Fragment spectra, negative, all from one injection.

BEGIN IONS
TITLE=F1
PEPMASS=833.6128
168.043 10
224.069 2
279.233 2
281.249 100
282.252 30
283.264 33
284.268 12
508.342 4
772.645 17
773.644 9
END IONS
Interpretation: Lipid PC 36:1 (C44H86NO8P, [M+HCOO]-); chains and positions are not fixed. What was isolated is the M+1 isotope of that ion. RT 6.2 min. Energy setting: 30.

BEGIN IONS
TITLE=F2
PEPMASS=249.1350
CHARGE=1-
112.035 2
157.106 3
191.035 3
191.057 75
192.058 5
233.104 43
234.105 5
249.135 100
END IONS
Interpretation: Ion formula probably C11H21O6-. This ion alone may not settle the call. RT 6.2 min. Energy setting: 30.
Peak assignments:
  191.057: C7H11O6-
  233.104: C10H17O6-
  249.135: C11H21O6- (precursor)

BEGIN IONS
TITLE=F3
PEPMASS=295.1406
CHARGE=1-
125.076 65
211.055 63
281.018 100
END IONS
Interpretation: Ion formula probably C12H23O8-. This scan alone may not settle the call. Some main peaks are unassigned, so the spectrum may be mixed. RT 6.2 min. Energy setting: 30.

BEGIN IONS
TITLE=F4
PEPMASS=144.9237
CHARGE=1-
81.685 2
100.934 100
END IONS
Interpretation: Reads as inorganic or metal-containing ion. This scan alone may not settle the call. RT 6.2 min. Energy setting: 30.

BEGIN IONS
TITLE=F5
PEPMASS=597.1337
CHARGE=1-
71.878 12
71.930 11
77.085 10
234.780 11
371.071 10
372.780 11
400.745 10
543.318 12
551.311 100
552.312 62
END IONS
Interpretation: Ion formula probably C34H26ClO8-. This ion alone may not settle the call. Some main peaks are unassigned, so the spectrum may be mixed. RT 6.2 min. Energy setting: 30.

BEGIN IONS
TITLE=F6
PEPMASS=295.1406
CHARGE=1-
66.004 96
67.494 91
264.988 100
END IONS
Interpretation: Ion formula probably C12H23O8-. This scan alone may not settle the call. Some main peaks are unassigned, so the spectrum may be mixed. RT 6.2 min. Energy setting: 30.

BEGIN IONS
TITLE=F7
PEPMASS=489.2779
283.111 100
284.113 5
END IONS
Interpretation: C28H42O5P-; most likely C28H43O5P as [M-H]-. No structure assigned. RT 6.3 min. Energy setting: 30.
Peak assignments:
  283.111: C14H20O4P-

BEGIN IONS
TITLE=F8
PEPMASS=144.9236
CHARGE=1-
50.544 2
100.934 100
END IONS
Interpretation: Reads as inorganic or metal-containing ion. This scan alone may not settle the call. RT 6.3 min. Energy setting: 30.

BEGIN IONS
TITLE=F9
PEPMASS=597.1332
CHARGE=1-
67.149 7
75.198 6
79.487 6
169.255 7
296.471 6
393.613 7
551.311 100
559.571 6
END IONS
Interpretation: Ion formula C34H26ClO8-; adduct and structure open. This ion alone may not settle the call. Some main peaks are unassigned, so the spectrum may be mixed. RT 6.3 min. Energy setting: 30.

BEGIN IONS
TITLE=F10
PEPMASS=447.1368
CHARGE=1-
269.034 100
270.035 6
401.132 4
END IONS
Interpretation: Ranked ion formulas (unconfirmed): C20H23N4O6S- 0.10. RT 6.3 min. Energy setting: 30.

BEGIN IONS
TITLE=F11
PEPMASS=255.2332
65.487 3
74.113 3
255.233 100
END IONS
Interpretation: Ion formula probably C16H31O2-. This scan alone may not settle the call. RT 6.3 min. Energy setting: 30.

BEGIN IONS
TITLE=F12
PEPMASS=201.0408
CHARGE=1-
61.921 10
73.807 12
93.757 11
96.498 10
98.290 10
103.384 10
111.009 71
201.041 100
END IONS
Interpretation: Ion formula C8H9O6-; adduct and structure open. This scan alone may not settle the call. RT 6.3 min. Energy setting: 30.
Peak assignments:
  111.009: C5H3O3-
  201.041: C8H9O6- (precursor)
Structure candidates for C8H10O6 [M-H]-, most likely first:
  [5-(2-hydroxyethyl)-2-oxo-1,3-dioxol-4-yl]methyl acetate, CC(=O)OCc1oc(=O)oc1CCO (0.33)
  2-[2-(2-ethoxy-2-oxoethyl)-3-oxooxiran-2-yl]acetic acid, CCOC(=O)CC1(CC(=O)O)OC1=O (0.11)
  2-(1,2-dihydroxypropyl)-1,3-dioxepine-4,7-dione, CC(O)C(O)C1OC(=O)C=CC(=O)O1 (0.07)
  not listed (0.49)

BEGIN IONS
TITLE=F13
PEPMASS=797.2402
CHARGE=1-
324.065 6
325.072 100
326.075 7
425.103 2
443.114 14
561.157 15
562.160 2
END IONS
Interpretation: Ion formula probably C50H37O10-. RT 6.4 min. Energy setting: 30.
Peak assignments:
  325.072: C18H13O6-
  443.114: C26H19O7-
  561.157: C34H25O8-
Structure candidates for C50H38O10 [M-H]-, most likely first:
  O=C(Cc1ccccc1)Oc1c(OC(=O)Cc2ccccc2)c(-c2ccc(O)cc2)c(OC(=O)Cc2ccccc2)c(OC(=O)Cc2ccccc2)c1-c1ccc(O)cc1 (0.38)
  not listed (0.62)

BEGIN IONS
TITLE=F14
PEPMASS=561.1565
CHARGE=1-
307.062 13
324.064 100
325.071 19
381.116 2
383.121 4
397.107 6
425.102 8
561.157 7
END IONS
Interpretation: [M-H]- of C34H26O8; a weak lead is Vialinin A, O=C(Cc1ccccc1)Oc1c(OC(=O)Cc2ccccc2)c(-c2ccc(O)cc2)c(O)c(O)c1-c1ccc(O)cc1 or something close to it. Likely class: Benzene and substituted derivatives. RT 6.4 min. Energy setting: 30.
Peak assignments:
  307.062: C18H11O5-
  324.064: C18H12O6-•
  425.102: C26H17O6-
  561.157: C34H25O8- (precursor)
Structure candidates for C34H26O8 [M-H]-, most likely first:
  Vialinin A, O=C(Cc1ccccc1)Oc1c(OC(=O)Cc2ccccc2)c(-c2ccc(O)cc2)c(O)c(O)c1-c1ccc(O)cc1 (0.37)
  Ganbajunin E, O=C(Cc1ccccc1)Oc1c(O)c(-c2ccc(O)cc2)c(OC(=O)Cc2ccccc2)c(O)c1-c1ccc(O)cc1 (0.09)
  O=C(Cc1ccccc1)Oc1c(O)c(-c2ccc(O)cc2)c(O)c(OC(=O)Cc2ccccc2)c1-c1ccc(O)cc1 (0.07)
  not listed (0.47)

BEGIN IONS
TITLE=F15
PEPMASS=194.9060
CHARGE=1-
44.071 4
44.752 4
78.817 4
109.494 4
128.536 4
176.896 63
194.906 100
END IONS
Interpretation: Reads as inorganic or metal-containing ion. This scan alone may not settle the call. RT 6.4 min. Energy setting: 30.

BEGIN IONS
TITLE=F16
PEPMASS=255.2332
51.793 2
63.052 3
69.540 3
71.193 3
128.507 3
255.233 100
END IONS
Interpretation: Ion formula probably C16H31O2-. This scan alone may not settle the call. The spectrum may be mixed. RT 6.4 min. Energy setting: 30.

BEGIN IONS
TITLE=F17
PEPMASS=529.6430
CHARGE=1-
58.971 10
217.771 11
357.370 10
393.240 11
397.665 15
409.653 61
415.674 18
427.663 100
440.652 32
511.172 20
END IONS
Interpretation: Reads as inorganic or metal-containing ion. RT 6.4 min. Energy setting: 30.

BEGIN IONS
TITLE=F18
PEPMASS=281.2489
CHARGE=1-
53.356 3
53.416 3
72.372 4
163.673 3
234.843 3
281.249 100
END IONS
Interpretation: Ion formula C18H33O2-; adduct and structure open. This scan alone may not settle the call. RT 6.4 min. Energy setting: 30.

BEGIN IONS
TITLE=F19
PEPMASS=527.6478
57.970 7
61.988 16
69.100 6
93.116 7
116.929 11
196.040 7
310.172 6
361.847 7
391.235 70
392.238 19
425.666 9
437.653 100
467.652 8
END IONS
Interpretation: Reads as inorganic or metal-containing ion. RT 6.4 min. Energy setting: 30.

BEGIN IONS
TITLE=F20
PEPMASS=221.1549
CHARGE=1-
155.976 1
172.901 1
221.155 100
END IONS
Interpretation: Ion formula probably C14H21O2-. This scan alone may not settle the call. RT 6.4 min. Energy setting: 30.

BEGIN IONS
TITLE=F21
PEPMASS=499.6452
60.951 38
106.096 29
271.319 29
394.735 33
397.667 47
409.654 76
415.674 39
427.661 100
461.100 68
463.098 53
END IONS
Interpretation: Reads as inorganic or metal-containing ion. The spectrum may be mixed. RT 6.4 min. Energy setting: 30.

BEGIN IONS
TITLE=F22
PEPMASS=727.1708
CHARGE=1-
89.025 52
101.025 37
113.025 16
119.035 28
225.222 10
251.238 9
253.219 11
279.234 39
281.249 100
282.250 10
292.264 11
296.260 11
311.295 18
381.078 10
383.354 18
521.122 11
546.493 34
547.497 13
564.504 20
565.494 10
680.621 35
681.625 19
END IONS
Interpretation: No annotation. RT 6.5 min. Energy setting: 30.

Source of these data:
Acquired on: Thermo Orbitrap Exploris 120
Material: sterilized milk culture
Group: psychrophile
Treatment: psychrophilic isolate inoculated, 6.5 C for 10 days
Strain: isolate D73
Method: negative ion mode
This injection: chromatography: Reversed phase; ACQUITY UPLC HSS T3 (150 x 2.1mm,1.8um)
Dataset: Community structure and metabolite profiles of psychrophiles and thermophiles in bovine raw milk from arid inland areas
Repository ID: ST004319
